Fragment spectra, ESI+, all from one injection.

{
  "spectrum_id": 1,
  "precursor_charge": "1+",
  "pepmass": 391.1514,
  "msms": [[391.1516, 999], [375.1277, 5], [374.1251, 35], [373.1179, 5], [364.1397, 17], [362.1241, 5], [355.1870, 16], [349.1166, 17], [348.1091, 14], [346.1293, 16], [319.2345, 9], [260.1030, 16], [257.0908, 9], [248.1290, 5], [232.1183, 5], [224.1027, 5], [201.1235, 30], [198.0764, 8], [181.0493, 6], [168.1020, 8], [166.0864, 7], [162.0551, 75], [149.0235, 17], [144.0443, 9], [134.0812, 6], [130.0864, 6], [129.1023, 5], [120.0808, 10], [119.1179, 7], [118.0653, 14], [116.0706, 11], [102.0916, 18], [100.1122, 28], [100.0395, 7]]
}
Best ion formula, uncertain: C20H19N6O3+. A better scan would help confirm this. Elutes at 146 s.
Peak formulas, by exact mass: 391.1516 precursor; 374.1251 C20H16N5O3+ loss of NH3; 364.1397 C19H18N5O3+ loss of HCN; 362.1241 C19H16N5O3+ loss of CH3N; 349.1166 C18H15N5O3+•; 348.1091 C18H14N5O3+ loss of C2H5N; 346.1293 C19H16N5O2+ loss of CH3NO; 260.1030 C13H14N3O3+; 257.0908 C12H11N5O2+•; 232.1183 C11H14N5O+; 224.1027 C10H14N3O3+; 166.0864 C9H12NO2+; 162.0551 C9H8NO2+; 149.0235 C8H5O3+; 144.0443 C9H6NO+; 130.0864 C6H12NO2+; 120.0808 C8H10N+; 118.0653 C8H8N+; 116.0706 C5H10NO2+; 100.0395 C4H6NO2+

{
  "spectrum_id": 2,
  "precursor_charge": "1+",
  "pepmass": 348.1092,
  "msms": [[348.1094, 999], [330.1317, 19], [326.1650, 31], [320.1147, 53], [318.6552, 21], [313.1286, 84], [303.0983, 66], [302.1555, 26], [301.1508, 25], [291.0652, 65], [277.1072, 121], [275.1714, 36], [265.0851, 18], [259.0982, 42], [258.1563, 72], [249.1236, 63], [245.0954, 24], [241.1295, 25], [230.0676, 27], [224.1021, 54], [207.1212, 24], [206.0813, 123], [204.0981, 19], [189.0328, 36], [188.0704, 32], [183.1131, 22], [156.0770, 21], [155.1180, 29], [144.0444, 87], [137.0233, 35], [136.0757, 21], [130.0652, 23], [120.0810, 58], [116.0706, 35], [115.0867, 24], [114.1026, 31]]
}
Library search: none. No confident formula. Losses from the precursor: CO to 320.1147. Small ions: 130.0652 C9H8N+, 120.0810 C8H10N+, 116.0706 C5H10NO2+, 115.0867 C5H11N2O+, 114.1026 C5H12N3+. Often a marker: 130.0652 (indole methylene), 120.0810 (phenylalanine immonium); isomers are possible. Elutes at 148 s.

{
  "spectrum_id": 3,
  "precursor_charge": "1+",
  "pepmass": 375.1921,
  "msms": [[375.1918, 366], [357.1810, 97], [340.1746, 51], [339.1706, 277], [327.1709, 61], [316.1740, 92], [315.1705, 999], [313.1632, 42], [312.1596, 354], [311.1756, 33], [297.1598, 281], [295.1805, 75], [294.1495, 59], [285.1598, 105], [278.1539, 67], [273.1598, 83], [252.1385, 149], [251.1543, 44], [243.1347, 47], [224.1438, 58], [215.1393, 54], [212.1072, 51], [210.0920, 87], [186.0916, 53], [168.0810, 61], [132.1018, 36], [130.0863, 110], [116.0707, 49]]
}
Ion C20H27N2O5+, likely [M+H]+ of C20H26N2O5; structure open. Elutes at 156 s.
Peak formulas, by exact mass: 375.1918 precursor; 357.1810 C20H25N2O4+ loss of H2O; 339.1706 C20H23N2O3+ loss of 2 H2O; 327.1709 C19H23N2O3+ loss of CH4O2; 315.1705 C18H23N2O3+ loss of C2H4O2; 312.1596 C19H22NO3+ loss of CH5NO2; 297.1598 C18H21N2O2+ loss of C2H6O3; 295.1805 C19H23N2O+ loss of CH4O4; 294.1495 C19H20NO2+ loss of CH7NO3; 285.1598 C17H21N2O2+ loss of C3H6O3; 278.1539 C19H20NO+ loss of CH7NO4; 273.1598 C16H21N2O2+; 252.1385 C17H18NO+; 251.1543 C17H19N2+; 243.1347 C11H19N2O4+; 224.1438 C16H18N+; 215.1393 C10H19N2O3+; 212.1072 C14H14NO+; 210.0920 C14H12NO+; 186.0916 C12H12NO+; 168.0810 C12H10N+; 130.0863 C6H12NO2+; 116.0707 C5H10NO2+

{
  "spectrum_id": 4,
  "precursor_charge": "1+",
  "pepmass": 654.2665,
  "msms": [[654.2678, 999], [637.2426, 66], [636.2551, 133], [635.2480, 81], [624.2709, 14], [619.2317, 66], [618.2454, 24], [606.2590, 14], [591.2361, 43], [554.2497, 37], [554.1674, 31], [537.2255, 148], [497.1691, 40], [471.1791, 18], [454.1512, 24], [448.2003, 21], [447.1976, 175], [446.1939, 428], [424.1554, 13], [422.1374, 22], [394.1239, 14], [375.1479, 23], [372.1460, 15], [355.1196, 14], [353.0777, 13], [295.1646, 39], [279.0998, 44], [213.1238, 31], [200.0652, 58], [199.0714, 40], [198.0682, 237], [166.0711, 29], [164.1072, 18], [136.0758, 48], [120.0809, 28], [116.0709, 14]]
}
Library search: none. Candidate ion formulas, none certain: C33H40N3O11+ (score 0.38, explains 100%); C34H44N3O6S2+ (score 0.09, explains 100%). Losses from the precursor: NH3 to 637.2426, H2O to 636.2551, H2O + NH3 to 619.2317. Small ions: 136.0758 C8H10NO+, 120.0809 C8H10N+. Elutes at 151 s.

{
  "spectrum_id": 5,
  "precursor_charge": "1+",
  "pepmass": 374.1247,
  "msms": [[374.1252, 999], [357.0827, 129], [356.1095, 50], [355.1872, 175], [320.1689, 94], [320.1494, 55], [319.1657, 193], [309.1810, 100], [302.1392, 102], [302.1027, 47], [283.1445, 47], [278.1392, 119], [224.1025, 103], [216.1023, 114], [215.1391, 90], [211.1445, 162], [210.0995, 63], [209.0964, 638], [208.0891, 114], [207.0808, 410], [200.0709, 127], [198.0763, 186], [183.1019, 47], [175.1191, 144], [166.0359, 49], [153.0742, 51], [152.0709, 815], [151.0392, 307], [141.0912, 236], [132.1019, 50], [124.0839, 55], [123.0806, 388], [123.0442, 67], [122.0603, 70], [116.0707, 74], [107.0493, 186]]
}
Best ion formula, uncertain: C20H16N5O3+. Another ion of the same compound would help confirm this. Elutes at 141 s.
Peak formulas, by exact mass: 374.1252 precursor; 302.1392 C18H16N5+ loss of C2O3; 302.1027 C17H12N5O+ loss of C3H4O2; 209.0964 C15H13O+; 208.0891 C15H12O+•; 207.0808 C15H11O+; 200.0709 C12H10NO2+; 166.0359 C5H4N5O2+; 152.0709 C8H10NO2+; 151.0392 C8H7O3+; 123.0442 C7H7O2+; 122.0603 C7H8NO+; 107.0493 C7H7O+

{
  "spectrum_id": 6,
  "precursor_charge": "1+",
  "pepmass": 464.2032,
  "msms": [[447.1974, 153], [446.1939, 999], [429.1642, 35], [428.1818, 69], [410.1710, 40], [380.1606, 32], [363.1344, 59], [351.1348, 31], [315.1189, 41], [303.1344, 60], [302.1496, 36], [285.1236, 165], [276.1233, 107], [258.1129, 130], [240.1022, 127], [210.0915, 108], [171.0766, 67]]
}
Ion C22H30N3O8+, likely [M+H]+ of C22H29N3O8; structure open. A better scan would help confirm this. Elutes at 142 s.
Peak formulas, by exact mass: 446.1939 C22H28N3O7+ loss of H2O; 428.1818 C22H26N3O6+ loss of 2 H2O; 363.1344 C21H19N2O4+; 315.1189 C13H19N2O7+; 303.1344 C16H19N2O4+; 285.1236 C16H17N2O3+; 276.1233 C15H18NO4+; 258.1129 C15H16NO3+; 240.1022 C15H14NO2+; 210.0915 C14H12NO+; 171.0766 C7H11N2O3+

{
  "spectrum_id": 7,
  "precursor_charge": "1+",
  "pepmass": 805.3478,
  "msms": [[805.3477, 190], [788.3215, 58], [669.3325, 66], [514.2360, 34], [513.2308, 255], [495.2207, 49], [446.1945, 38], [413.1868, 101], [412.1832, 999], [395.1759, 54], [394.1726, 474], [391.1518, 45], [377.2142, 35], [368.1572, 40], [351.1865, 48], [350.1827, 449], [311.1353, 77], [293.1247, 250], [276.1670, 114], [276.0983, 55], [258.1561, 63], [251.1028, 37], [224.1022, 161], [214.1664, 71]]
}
Tentatively Dibenarthin, CC(O)C(NC(=O)C(CCCNC(=N)N)NC(=O)c1cccc(O)c1O)C(=O)OC(C)C(NC(=O)C(CCCNC(=N)N)NC(=O)c1cccc(O)c1O)C(=O)O or a related isomer (C34H48N10O13, [M+H]+). Elutes at 144 s.
Peak formulas, by exact mass: 805.3477 precursor; 788.3215 C34H46N9O13+ loss of NH3; 258.1561 C10H20N5O3+; 224.1022 C10H14N3O3+; 214.1664 C9H20N5O+
Ranked candidates for C34H48N10O13 [M+H]+: Dibenarthin, CC(O)C(NC(=O)C(CCCNC(=N)N)NC(=O)c1cccc(O)c1O)C(=O)OC(C)C(NC(=O)C(CCCNC(=N)N)NC(=O)c1cccc(O)c1O)C(=O)O 0.37; none of these 0.63

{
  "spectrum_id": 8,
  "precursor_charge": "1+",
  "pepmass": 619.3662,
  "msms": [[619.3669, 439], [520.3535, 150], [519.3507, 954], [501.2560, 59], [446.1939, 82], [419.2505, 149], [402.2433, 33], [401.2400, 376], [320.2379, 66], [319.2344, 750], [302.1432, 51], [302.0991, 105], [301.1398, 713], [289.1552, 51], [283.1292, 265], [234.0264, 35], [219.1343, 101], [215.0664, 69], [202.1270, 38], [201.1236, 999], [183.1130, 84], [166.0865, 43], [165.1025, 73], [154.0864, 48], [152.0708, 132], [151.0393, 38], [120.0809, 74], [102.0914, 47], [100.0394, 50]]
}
Tentatively Desferrioxamine G1, NCCCCCN(O)C(=O)CCC(O)=NCCCCCN(O)C(=O)CCC(O)=NCCCCCN(O)C(=O)CCC(=O)O (C27H50N6O10, [M+H]+). Class: Fatty Acyls. Elutes at 140 s.
Peak formulas, by exact mass: 619.3669 precursor; 519.3507 C23H47N6O7+; 501.2560 C22H37N4O9+; 419.2505 C18H35N4O7+; 319.2344 C14H31N4O4+; 302.0991 C11H16N3O7+; 289.1552 C16H21N2O3+; 215.0664 C8H11N2O5+; 201.1236 C9H17N2O3+; 183.1130 C9H15N2O2+; 166.0865 C9H12NO2+; 165.1025 C9H13N2O+; 154.0864 C8H12NO2+; 152.0708 C8H10NO2+; 120.0809 C8H10N+; 102.0914 C5H12NO+; 100.0394 C4H6NO2+
Ranked candidates for C27H50N6O10 [M+H]+: Desferrioxamine G1, NCCCCCN(O)C(=O)CCC(O)=NCCCCCN(O)C(=O)CCC(O)=NCCCCCN(O)C(=O)CCC(=O)O 0.56; none of these 0.44

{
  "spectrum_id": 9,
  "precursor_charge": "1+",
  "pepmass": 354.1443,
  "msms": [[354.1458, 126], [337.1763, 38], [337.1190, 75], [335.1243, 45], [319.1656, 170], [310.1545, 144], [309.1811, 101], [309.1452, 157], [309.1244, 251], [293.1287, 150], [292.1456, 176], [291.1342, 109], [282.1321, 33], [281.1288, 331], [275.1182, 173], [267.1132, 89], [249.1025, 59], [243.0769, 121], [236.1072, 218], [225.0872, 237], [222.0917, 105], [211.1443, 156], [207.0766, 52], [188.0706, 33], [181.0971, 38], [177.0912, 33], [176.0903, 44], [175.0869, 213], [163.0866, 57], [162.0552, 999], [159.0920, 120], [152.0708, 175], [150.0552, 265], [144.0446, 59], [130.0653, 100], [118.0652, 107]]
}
Ion C19H20N3O4+, likely [M+H]+ of C19H19N3O4; structure open. Elutes at 142 s.
Peak formulas, by exact mass: 354.1458 precursor; 337.1190 C19H17N2O4+ loss of NH3; 310.1545 C18H20N3O2+ loss of CO2; 309.1244 C18H17N2O3+ loss of CH3NO; 293.1287 C18H17N2O2+ loss of CH3NO2; 292.1456 C18H18N3O+ loss of CH2O3; 281.1288 C17H17N2O2+ loss of C2H3NO2; 275.1182 C18H15N2O+ loss of CH5NO3; 267.1132 C16H15N2O2+ loss of C3H5NO2; 249.1025 C16H13N2O+; 243.0769 C13H11N2O3+; 236.1072 C16H14NO+; 225.0872 C10H13N2O4+; 222.0917 C15H12NO+; 207.0766 C10H11N2O3+; 175.0869 C10H11N2O+; 163.0866 C9H11N2O+; 162.0552 C9H8NO2+; 159.0920 C10H11N2+; 152.0708 C8H10NO2+; 150.0552 C8H8NO2+; 144.0446 C9H6NO+; 130.0653 C9H8N+; 118.0652 C8H8N+
Ranked candidates for C19H19N3O4 [M+H]+: Cc1ncc(CO)c(C2NC(C(=O)O)Cc3c2[nH]c2ccccc32)c1O 0.40; Cc1ncc(CO)c(C=NC(Cc2c[nH]c3ccccc23)C(=O)O)c1O 0.05; O=C(O)C1=CC(=CC=NC(Cc2c[nH]c3ccccc23)C(=O)O)CCN1 0.04; none of these 0.51

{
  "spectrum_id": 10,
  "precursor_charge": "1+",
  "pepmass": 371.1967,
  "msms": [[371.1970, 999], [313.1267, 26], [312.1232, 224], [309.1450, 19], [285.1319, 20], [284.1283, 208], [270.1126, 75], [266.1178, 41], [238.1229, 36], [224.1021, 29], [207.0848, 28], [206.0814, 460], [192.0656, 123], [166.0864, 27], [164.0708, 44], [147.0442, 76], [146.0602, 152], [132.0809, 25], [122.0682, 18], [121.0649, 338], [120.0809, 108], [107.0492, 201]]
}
Ion C21H27N2O4+, likely [M]+ of C21H27N2O4; structure open. Elutes at 148 s.
Peak formulas, by exact mass: 371.1970 precursor; 312.1232 C18H18NO4+ loss of C3H9N; 284.1283 C17H18NO3+ loss of C4H9NO; 270.1126 C16H16NO3+; 266.1178 C17H16NO2+; 238.1229 C16H16NO+; 206.0814 C11H12NO3+; 192.0656 C10H10NO3+; 166.0864 C9H12NO2+; 164.0708 C9H10NO2+; 147.0442 C9H7O2+; 146.0602 C9H8NO+; 132.0809 C9H10N+; 121.0649 C8H9O+; 120.0809 C8H10N+; 107.0492 C7H7O+
Ranked candidates for C21H27N2O4 [M]+: C[N+](C)(C)C(Cc1ccc(O)cc1)C(=O)NC(Cc1ccccc1)C(=O)O (in silico) 0.22; none of these 0.78

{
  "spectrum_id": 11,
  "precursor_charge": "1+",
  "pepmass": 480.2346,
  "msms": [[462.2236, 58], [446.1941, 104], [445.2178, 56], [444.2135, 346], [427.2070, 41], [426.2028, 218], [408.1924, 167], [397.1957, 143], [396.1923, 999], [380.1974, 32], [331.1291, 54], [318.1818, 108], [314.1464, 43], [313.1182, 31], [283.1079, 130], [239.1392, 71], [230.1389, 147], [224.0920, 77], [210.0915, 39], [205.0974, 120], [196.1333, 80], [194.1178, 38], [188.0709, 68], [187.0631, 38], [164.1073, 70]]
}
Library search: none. Candidate ion formulas, none certain: C23H34N3O8+ (score 0.52, explains 92%). Top candidate: [M+H]+ of C23H33N3O8. Assuming C23H34N3O8+: peaks explained: 462.2236 C23H32N3O7+, 446.1941 C22H28N3O7+, 444.2135 C23H30N3O6+, 426.2028 C23H28N3O5+, 408.1924 C23H26N3O4+, 396.1923 C22H26N3O4+, 331.1291 C17H19N2O5+, 318.1818 C17H24N3O3+, 239.1392 C12H19N2O3+, 230.1389 C11H20NO4+, 224.0920 C11H14NO4+, 205.0974 C11H13N2O2+, 196.1333 C11H18NO2+, 188.0709 C11H10NO2+, 164.1073 C10H14NO+. Losses from the precursor: 2 H2O to 444.2135, 3 H2O to 426.2028, C6H10O5 to 318.1818. Elutes at 147 s.

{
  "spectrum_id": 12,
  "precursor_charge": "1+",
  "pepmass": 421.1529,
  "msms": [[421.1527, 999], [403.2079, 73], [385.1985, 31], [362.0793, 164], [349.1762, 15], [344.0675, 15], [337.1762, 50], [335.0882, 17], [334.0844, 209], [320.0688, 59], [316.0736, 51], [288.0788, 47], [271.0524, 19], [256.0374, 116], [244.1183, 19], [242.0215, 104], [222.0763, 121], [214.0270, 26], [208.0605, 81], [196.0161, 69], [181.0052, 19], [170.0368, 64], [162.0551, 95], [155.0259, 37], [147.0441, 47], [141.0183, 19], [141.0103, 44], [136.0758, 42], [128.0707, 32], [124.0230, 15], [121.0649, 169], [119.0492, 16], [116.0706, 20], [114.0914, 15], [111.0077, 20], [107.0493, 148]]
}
Ion C21H26ClN2O5+, likely [M+H]+ of C21H25ClN2O5; structure open. Elutes at 149 s.
Peak formulas, by exact mass: 421.1527 precursor; 362.0793 C18H17ClNO5+ loss of C3H9N; 349.1762 C18H25N2O5+ loss of C3HCl; 344.0675 C18H15ClNO4+ loss of C3H11NO; 337.1762 C17H25N2O5+ loss of C4HCl; 334.0844 C17H17ClNO4+ loss of C4H9NO; 320.0688 C16H15ClNO4+; 316.0736 C17H15ClNO3+; 288.0788 C16H15ClNO2+; 271.0524 C16H12ClO2+; 256.0374 C11H11ClNO4+; 244.1183 C11H18NO5+; 242.0215 C10H9ClNO4+; 222.0763 C11H12NO4+; 214.0270 C9H9ClNO3+; 208.0605 C10H10NO4+; 196.0161 C9H7ClNO2+; 181.0052 C9H6ClO2+; 170.0368 C8H9ClNO+; 162.0551 C9H8NO2+; 155.0259 C8H8ClO+; 147.0441 C9H7O2+; 141.0183 C6H5O4+; 141.0103 C7H6ClO+; 136.0758 C8H10NO+; 128.0707 C6H10NO2+; 121.0649 C8H9O+; 119.0492 C8H7O+; 116.0706 C5H10NO2+; 114.0914 C6H12NO+; 111.0077 C5H3O3+; 107.0493 C7H7O+

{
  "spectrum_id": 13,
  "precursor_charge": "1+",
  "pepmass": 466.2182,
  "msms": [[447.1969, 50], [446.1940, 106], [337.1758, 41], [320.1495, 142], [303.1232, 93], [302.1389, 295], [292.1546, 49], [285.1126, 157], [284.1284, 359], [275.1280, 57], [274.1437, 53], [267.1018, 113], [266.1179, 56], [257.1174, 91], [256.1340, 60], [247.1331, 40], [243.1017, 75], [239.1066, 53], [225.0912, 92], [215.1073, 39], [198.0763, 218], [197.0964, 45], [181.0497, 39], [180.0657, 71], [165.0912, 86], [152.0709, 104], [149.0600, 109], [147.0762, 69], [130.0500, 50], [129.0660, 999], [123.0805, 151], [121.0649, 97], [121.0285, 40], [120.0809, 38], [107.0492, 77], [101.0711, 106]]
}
Ion C22H32N3O8+, likely [M+H]+ of C22H31N3O8; structure open. Elutes at 148 s.
Peak formulas, by exact mass: 337.1758 C17H25N2O5+; 320.1495 C17H22NO5+; 303.1232 C17H19O5+; 302.1389 C17H20NO4+; 292.1546 C16H22NO4+; 285.1126 C17H17O4+; 284.1284 C17H18NO3+; 275.1280 C16H19O4+; 274.1437 C16H20NO3+; 257.1174 C16H17O3+; 256.1340 C16H18NO2+; 247.1331 C15H19O3+; 243.1017 C15H15O3+; 239.1066 C16H15O2+; 225.0912 C15H13O2+; 198.0763 C9H12NO4+; 197.0964 C14H13O+; 180.0657 C9H10NO3+; 165.0912 C10H13O2+; 152.0709 C8H10NO2+; 149.0600 C9H9O2+; 147.0762 C5H11N2O3+; 130.0500 C5H8NO3+; 129.0660 C5H9N2O2+; 123.0805 C8H11O+; 121.0649 C8H9O+; 121.0285 C7H5O2+; 107.0492 C7H7O+; 101.0711 C4H9N2O+

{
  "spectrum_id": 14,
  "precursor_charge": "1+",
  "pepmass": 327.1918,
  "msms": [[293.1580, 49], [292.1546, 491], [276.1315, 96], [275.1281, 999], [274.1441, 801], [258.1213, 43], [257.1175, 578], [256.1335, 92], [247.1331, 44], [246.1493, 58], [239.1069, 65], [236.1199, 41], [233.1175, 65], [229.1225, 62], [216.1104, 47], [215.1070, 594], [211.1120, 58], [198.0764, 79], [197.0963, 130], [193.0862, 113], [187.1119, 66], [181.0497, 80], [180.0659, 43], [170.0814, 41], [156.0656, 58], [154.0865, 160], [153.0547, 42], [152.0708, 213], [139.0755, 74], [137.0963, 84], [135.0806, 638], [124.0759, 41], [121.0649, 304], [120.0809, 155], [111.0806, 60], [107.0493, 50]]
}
Ion C16H27N2O5+, likely [M+NH4]+ of C16H23NO5; structure open. Elutes at 151 s.
Peak formulas, by exact mass: 292.1546 C16H22NO4+ loss of H2O + NH3; 274.1441 C16H20NO3+ loss of 2 H2O + NH3; 256.1335 C16H18NO2+ loss of H9NO3; 247.1331 C15H19O3+ loss of CH8N2O2; 246.1493 C15H20NO2+ loss of CH7NO3; 233.1175 C14H17O3+ loss of C2H10N2O2; 229.1225 C15H17O2+ loss of CH10N2O3; 215.1070 C14H15O2+; 211.1120 C15H15O+; 198.0764 C9H12NO4+; 197.0963 C14H13O+; 193.0862 C11H13O3+; 187.1119 C13H15O+; 181.0497 C9H9O4+; 180.0659 C9H10NO3+; 170.0814 C8H12NO3+; 156.0656 C7H10NO3+; 154.0865 C8H12NO2+; 153.0547 C8H9O3+; 152.0708 C8H10NO2+; 139.0755 C8H11O2+; 137.0963 C9H13O+; 135.0806 C9H11O+; 124.0759 C7H10NO+; 121.0649 C8H9O+; 120.0809 C8H10N+; 111.0806 C7H11O+; 107.0493 C7H7O+

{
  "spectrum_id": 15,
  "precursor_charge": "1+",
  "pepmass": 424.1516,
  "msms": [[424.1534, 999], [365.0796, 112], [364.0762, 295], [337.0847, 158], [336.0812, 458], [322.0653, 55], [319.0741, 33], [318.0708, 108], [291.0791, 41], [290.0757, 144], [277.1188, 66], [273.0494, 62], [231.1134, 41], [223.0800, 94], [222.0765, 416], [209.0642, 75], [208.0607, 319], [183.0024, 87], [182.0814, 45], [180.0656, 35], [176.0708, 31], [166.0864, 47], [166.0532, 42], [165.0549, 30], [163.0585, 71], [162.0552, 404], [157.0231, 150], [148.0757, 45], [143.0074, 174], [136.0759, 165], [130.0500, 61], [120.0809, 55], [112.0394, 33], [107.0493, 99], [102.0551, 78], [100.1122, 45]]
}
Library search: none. No confident formula. Small ions: 136.0759 C8H10NO+, 130.0500 C5H8NO3+, 120.0809 C8H10N+, 112.0394 C5H6NO2+, 107.0493 C7H7O+, 102.0551 C4H8NO2+, 100.1122 C6H14N+. Often a marker: 136.0759 (tyrosine immonium); isomers are possible. Elutes at 142 s.

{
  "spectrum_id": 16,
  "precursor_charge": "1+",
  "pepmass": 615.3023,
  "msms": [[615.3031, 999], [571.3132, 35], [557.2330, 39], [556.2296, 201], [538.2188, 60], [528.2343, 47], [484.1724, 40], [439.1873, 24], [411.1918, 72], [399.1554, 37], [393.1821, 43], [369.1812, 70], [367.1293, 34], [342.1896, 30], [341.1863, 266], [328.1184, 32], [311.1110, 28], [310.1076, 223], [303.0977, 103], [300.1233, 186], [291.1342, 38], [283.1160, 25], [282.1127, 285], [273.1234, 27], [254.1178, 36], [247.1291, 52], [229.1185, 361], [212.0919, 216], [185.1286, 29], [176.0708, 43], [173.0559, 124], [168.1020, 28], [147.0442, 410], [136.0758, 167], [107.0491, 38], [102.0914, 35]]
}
Best ion formula, uncertain: C31H43N4O9+. Elutes at 140 s.
Peak formulas, by exact mass: 615.3031 precursor; 571.3132 C30H43N4O7+ loss of CO2; 556.2296 C28H34N3O9+ loss of C3H9N; 538.2188 C28H32N3O8+ loss of C3H11NO; 528.2343 C27H34N3O8+ loss of C4H9NO; 484.1724 C24H26N3O8+; 439.1873 C24H27N2O6+; 411.1918 C23H27N2O5+; 399.1554 C21H23N2O6+; 393.1821 C23H25N2O4+; 369.1812 C21H25N2O4+; 367.1293 C20H19N2O5+; 341.1863 C20H25N2O3+; 328.1184 C18H18NO5+; 310.1076 C18H16NO4+; 303.0977 C15H15N2O5+; 300.1233 C17H18NO4+; 291.1342 C15H19N2O4+; 282.1127 C17H16NO3+; 273.1234 C15H17N2O3+; 254.1178 C16H16NO2+; 247.1291 C10H19N2O5+; 229.1185 C10H17N2O4+; 212.0919 C10H14NO4+; 185.1286 C9H17N2O2+; 176.0708 C10H10NO2+; 173.0559 C6H9N2O4+; 168.1020 C9H14NO2+; 147.0442 C9H7O2+; 136.0758 C8H10NO+; 107.0491 C7H7O+; 102.0914 C5H12NO+

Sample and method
Organism or sample type: Streptomyces sp.
Instrument: Q Exactive
Preparation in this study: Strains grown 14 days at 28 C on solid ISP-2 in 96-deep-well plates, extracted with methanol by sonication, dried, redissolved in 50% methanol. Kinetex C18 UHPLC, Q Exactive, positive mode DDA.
Run details: method: C18 reversed phase, positive mode DDA, Q Exactive; time: 14 days; extract: methanol; material: culture extract; medium: ISP-2 agar
Data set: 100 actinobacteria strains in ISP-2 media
